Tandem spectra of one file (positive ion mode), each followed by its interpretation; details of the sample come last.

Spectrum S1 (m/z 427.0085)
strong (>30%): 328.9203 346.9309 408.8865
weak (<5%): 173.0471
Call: Likely inorganic or metal-containing ion. Eluted at 6.5 min.

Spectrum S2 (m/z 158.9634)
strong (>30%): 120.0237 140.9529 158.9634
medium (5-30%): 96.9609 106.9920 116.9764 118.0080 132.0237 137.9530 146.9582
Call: Likely inorganic or metal-containing ion. This scan alone may not settle the call. Eluted at 7.1 min.

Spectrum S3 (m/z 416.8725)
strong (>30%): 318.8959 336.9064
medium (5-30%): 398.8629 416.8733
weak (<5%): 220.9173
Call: Likely inorganic or metal-containing ion. Eluted at 7.2 min.

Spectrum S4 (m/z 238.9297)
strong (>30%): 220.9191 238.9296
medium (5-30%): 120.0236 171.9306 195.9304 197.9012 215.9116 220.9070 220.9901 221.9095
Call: Likely inorganic or metal-containing ion. Eluted at 7.2 min.

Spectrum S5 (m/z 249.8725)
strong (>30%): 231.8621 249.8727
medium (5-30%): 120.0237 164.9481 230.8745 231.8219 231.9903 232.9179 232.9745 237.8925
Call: Likely inorganic or metal-containing ion. Eluted at 7.2 min.

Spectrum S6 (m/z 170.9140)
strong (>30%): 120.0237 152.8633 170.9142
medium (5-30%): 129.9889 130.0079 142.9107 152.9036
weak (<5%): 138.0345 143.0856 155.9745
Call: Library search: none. No confident formula. Losses from the precursor: H2O to 152.9036. Eluted at 7.2 min.

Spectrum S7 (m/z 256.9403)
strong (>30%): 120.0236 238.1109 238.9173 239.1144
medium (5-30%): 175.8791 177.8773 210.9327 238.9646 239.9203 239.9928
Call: Likely inorganic or metal-containing ion. This scan alone may not settle the call. Eluted at 7.3 min.

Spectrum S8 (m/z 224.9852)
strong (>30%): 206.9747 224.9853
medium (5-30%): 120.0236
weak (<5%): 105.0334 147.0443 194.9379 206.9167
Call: Likely inorganic or metal-containing ion. Eluted at 7.3 min.

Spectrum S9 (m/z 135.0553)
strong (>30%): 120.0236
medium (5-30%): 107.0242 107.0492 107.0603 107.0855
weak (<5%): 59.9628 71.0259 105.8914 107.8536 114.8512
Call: Ion C7H7N2O+, likely [M+H]+ of C7H6N2O; structure open. Much of the strong signal is not assigned to this ion. Eluted at 7.4 min.

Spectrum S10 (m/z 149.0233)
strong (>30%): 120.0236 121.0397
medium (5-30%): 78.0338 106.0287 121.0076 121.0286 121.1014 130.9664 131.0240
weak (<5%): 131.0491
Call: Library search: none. No confident formula. Eluted at 7.4 min.

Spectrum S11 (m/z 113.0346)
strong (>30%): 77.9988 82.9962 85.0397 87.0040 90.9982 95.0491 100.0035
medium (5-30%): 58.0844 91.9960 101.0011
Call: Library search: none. No confident formula. Losses from the precursor: CO to 85.0397, H2O + NH3 to 77.9988. Eluted at 7.6 min.

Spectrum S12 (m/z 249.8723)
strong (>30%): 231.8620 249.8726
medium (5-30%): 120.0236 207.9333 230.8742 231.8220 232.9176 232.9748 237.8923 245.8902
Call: Likely inorganic or metal-containing ion. Eluted at 7.7 min.

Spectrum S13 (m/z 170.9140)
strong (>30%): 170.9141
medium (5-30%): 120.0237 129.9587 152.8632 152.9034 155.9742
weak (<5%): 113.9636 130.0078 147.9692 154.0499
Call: Likely inorganic or metal-containing ion. Eluted at 7.8 min.

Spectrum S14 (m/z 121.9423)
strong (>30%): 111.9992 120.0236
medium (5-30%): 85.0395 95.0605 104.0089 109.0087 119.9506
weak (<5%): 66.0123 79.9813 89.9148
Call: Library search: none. No confident formula. Eluted at 7.8 min.

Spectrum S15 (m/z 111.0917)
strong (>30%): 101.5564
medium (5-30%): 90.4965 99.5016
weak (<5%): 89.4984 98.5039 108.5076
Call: Ion formula probably C6H11N2+. This scan alone may not settle the call. Much of the strong signal is not assigned to this ion. Eluted at 7.9 min.

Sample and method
Source given for the study: environmental samples
Acquired on: LTQ Orbitrap Velos Pro
Treatment: DBNPA biocide
Time: day 28
Material: stream water
Setting: Alex Branch stream
Microcosm type: abiotic
Health: hydraulic fracturing impacted
Project: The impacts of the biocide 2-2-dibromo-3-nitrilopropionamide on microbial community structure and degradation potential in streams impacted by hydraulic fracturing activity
Tags: DBNPA, small molecule, bromine, stream water, fracking, metabolite
Accession: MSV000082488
